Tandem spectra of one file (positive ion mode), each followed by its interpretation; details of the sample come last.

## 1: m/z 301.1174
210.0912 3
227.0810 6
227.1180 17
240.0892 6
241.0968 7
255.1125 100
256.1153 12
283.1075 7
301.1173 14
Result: Ion C16H17N2O4+, likely [M+H]+ of C16H16N2O4; structure open. Estimated probability 0.84. tR 321 s.
Annotated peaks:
227.0810 C13H11N2O2+ (C3H6O2 lost)
227.1180 C14H15N2O+ (C2H2O3 lost)
241.0968 C14H13N2O2+ (C2H4O2 lost)
255.1125 C15H15N2O2+ (CH2O2 lost)
283.1075 C16H15N2O3+ (H2O lost)
301.1173 C16H17N2O4+ (precursor)
Candidates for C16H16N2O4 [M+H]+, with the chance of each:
5% C=CC1=C(C)C(=CC2=C(C)C(=CCC(=O)O)C(=O)N2)NC1=O (in silico)
5% C=CC1=C(C)C(=O)NC1=CC1=C(C)C(=CCC(=O)O)C(=O)N1 (in silico)
90% not listed

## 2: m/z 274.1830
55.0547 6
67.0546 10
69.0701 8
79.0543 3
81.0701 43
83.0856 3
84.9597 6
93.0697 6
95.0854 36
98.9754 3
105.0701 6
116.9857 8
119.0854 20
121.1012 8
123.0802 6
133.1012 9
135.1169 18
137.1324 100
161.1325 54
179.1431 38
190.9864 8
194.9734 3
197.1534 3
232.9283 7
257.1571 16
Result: Tentative composition C14H28NO2S+. Estimated probability 0.71. tR 330 s.
Annotated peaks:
55.0547 C4H7+
67.0546 C5H7+
69.0701 C5H9+
81.0701 C6H9+ (C8H19NO2S lost)
93.0697 C7H9+ (C7H19NO2S lost)
95.0854 C7H11+ (C7H17NO2S lost)
105.0701 C8H9+ (C6H19NO2S lost)
119.0854 C9H11+ (C5H17NO2S lost)
121.1012 C9H13+ (C5H15NO2S lost)
123.0802 C8H11O+ (C6H17NOS lost)
133.1012 C10H13+ (C4H15NO2S lost)
135.1169 C10H15+ (C4H13NO2S lost)
137.1324 C10H17+ (C4H11NO2S lost)
161.1325 C12H17+ (C2H11NO2S lost)
179.1431 C12H19O+ (C2H9NOS lost)
257.1571 C14H25O2S+ (NH3 lost)

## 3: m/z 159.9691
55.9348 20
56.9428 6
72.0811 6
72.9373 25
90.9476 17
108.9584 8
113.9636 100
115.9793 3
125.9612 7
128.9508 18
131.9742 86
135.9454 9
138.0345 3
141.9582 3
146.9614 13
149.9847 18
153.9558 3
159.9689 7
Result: Likely inorganic or metal-containing ion. Estimated probability 0.80. tR 330 s.

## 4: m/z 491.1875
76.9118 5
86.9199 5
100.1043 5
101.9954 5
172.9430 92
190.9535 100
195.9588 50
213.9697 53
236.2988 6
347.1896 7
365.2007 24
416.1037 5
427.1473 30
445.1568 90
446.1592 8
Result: Tentative composition C23H32NaO10+. This ion alone may not settle the call. Much of the strong signal is not assigned to this ion. tR 333 s.

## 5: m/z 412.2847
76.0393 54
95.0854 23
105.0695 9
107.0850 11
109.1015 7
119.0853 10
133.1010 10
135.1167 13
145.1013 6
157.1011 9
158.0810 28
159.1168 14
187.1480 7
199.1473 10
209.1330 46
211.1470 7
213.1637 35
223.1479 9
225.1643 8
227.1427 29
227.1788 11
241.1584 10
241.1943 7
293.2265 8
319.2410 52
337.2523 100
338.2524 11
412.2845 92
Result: Ion C26H38NO3+, likely [M+H-2H2O]+ of C26H41NO5; structure open. Estimated probability 0.89. tR 333 s.
Annotated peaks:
76.0393 C2H6NO2+
95.0854 C7H11+
105.0695 C8H9+
107.0850 C8H11+
109.1015 C8H13+
119.0853 C9H11+
133.1010 C10H13+
135.1167 C10H15+
145.1013 C11H13+
157.1011 C12H13+
158.0810 C7H12NO3+
159.1168 C12H15+
187.1480 C14H19+
199.1473 C15H19+
209.1330 C16H17+
213.1637 C16H21+ (C10H17NO3 lost)
223.1479 C17H19+ (C9H19NO3 lost)
225.1643 C17H21+ (C9H17NO3 lost)
227.1427 C16H19O+ (C10H19NO2 lost)
227.1788 C17H23+ (C9H15NO3 lost)
241.1584 C17H21O+ (C9H17NO2 lost)
241.1943 C18H25+ (C8H13NO3 lost)
293.2265 C22H29+ (C4H9NO3 lost)
319.2410 C24H31+ (C2H7NO3 lost)
337.2523 C24H33O+ (C2H5NO2 lost)
412.2845 C26H38NO3+ (precursor)

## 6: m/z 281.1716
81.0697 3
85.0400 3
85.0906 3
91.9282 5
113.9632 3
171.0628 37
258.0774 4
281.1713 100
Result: Ion C14H26NaO4+, likely [M+Na]+ of C14H26O4; structure open. Estimated probability 0.70. tR 343 s.
Annotated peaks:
81.0697 C6H9+
171.0628 C6H12NaO4+ (C8H14 lost)
281.1713 C14H26NaO4+ (precursor)

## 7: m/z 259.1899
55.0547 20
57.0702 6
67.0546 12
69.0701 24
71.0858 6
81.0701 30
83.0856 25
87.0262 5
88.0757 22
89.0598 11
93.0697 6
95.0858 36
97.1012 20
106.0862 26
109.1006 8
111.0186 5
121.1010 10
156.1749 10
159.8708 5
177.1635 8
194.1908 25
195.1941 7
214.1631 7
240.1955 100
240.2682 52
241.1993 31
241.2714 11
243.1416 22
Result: Tentative composition C14H27O4+. Much of the strong signal is not assigned to this ion. tR 343 s.

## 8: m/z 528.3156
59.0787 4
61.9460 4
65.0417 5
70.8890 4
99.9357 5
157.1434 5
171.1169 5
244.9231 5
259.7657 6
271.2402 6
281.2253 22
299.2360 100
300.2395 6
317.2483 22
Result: By mass alone: 171.1169 C13H15+. Ranked ion formulas (unconfirmed): C27H46NO9+ 0.40. tR 346 s.

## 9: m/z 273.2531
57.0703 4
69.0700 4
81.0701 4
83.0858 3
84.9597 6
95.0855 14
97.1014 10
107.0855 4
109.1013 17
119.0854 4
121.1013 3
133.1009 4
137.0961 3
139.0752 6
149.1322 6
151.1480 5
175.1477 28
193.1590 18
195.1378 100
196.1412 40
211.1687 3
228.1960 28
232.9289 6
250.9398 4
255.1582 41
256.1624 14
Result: Neutral losses: C2H7N to 228.1960. By mass alone: 97.1014 C7H13+. tR 350 s.

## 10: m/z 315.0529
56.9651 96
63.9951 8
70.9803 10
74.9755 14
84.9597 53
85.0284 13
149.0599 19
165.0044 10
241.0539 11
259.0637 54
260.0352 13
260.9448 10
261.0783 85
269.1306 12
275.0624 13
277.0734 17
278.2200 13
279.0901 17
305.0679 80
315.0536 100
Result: Probably not a sample metabolite as such: calcium adduct ion, CaC15H15O5+. Estimated probability 0.78. tR 352 s.

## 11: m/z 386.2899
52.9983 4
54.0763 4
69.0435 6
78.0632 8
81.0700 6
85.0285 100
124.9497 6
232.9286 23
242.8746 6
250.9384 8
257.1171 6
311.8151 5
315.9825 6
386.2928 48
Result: Tentative composition C21H40NO5+. Class: Fatty Acyls. Estimated probability 0.76. tR 354 s.
Annotated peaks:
81.0700 C6H9+
85.0285 C4H5O2+
386.2928 C21H40NO5+ (precursor)

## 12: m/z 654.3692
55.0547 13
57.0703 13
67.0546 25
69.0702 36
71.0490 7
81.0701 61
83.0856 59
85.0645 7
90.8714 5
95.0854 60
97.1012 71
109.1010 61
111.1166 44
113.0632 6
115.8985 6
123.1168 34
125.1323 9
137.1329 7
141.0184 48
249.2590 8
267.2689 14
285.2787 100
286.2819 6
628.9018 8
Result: Ranked ion formulas (unconfirmed): C30H56NO14+ 0.75. If right, neutral C30H52O14, [M+NH4]+. Under C30H56NO14+: fragments: 285.2787 C18H37O2+, 267.2689 C18H35O+, 141.0184 C6H5O4+, 137.1329 C10H17+, 125.1323 C9H17+, 123.1168 C9H15+, 111.1166 C8H15+, 109.1010 C8H13+, 97.1012 C7H13+, 95.0854 C7H11+, 85.0645 C5H9O+, 83.0856 C6H11+, 81.0701 C6H9+, 71.0490 C4H7O+, 69.0702 C5H9+, 67.0546 C5H7+, 57.0703 C4H9+, 55.0547 C4H7+. tR 356 s.

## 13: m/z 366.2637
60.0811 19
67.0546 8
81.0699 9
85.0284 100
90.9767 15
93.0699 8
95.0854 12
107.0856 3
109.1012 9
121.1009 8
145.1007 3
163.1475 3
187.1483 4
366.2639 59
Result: Tentatively the lipid CAR 14:3 (C21H35NO4, [M+H]+). Estimated probability 0.68. tR 357 s.
Annotated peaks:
60.0811 C3H10N+
67.0546 C5H7+
81.0699 C6H9+
85.0284 C4H5O2+
93.0699 C7H9+
95.0854 C7H11+
109.1012 C8H13+
121.1009 C9H13+
187.1483 C14H19+ (C7H17NO4 lost)
366.2639 C21H36NO4+ (precursor)

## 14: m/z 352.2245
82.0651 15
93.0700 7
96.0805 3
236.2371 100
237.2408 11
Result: The ion is C16H35NO5P+. Much of the strong signal is not assigned to this ion. tR 358 s.

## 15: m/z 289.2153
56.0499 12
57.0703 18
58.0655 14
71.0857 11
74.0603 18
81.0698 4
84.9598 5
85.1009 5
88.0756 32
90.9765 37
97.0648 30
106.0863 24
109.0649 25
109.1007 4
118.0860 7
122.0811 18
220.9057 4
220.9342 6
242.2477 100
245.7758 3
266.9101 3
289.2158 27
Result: By mass alone: 109.0649 C7H9O+, 97.0648 C6H9O+, 88.0756 C4H10NO+, 85.1009 C6H13+, 74.0603 C3H8NO+, 71.0857 C5H11+, 58.0655 C3H8N+, 57.0703 C4H9+, 56.0499 C3H6N+. tR 358 s.

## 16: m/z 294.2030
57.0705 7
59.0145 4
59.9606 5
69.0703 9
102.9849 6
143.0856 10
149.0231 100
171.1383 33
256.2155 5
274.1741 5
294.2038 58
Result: By mass alone: 171.1383 C10H19O2+, 69.0703 C5H9+, 57.0705 C4H9+. tR 365 s.

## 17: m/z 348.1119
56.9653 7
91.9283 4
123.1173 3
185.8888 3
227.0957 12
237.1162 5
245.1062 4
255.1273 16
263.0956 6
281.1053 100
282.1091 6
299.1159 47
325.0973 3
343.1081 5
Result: Likely metal adduct ion. Estimated probability 0.60. tR 373 s.

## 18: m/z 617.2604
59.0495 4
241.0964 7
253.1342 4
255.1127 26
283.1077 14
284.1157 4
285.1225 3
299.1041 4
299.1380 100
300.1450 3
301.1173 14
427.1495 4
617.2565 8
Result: Ion C33H37N4O8+, likely [M+H]+ of C33H36N4O8; structure open. Estimated probability 0.72. tR 373 s.
Annotated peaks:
241.0964 C14H13N2O2+
255.1127 C15H15N2O2+
283.1077 C16H15N2O3+
299.1380 C17H19N2O3+
301.1173 C16H17N2O4+
617.2565 C33H37N4O8+ (precursor)
Candidates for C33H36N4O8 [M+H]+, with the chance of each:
8% C=CC1=C(C)C(=Cc2[nH]c(Cc3[nH]c(C=C4NC(=O)C(C)C4=CC(=O)O)c(C)c3CCC(=O)O)c(CCC(=O)O)c2C)NC1=O (in silico)
3% C=CC1=C(C)C(=O)NC1=Cc1[nH]c(Cc2[nH]c(C=C3NC(=O)C(CC(=O)O)=C3C)c(C)c2CCC(=O)O)c(CCC(=O)O)c1C (in silico)
3% CC(=O)c1c(O)[nH]c(C=C2N=C(CC3=NC(=Cc4[nH]c(O)c(C(C)=O)c4C)C(C)=C3CCC(=O)O)C(CCC(=O)O)=C2C)c1C
86% not listed

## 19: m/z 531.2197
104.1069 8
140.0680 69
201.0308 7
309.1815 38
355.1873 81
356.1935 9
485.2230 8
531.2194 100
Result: Ion C26H36NaO10+, likely [M+Na]+ of C26H36O10; structure open. Estimated probability 0.85. tR 374 s.
Annotated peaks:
309.1815 C19H26NaO2+
355.1873 C20H28NaO4+ (C6H8O6 lost)
531.2194 C26H36NaO10+ (precursor)

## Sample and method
Organism or sample type: Homo sapiens
Instrument: Q Exactive
Preparation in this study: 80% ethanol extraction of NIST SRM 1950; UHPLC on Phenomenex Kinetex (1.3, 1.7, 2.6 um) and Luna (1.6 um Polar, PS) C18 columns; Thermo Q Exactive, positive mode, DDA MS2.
Sample: material: serum (NIST SRM 1950); method: Kinetex 2.6 um C18; dose: dilution factor 1; extract: 80% ethanol
Project: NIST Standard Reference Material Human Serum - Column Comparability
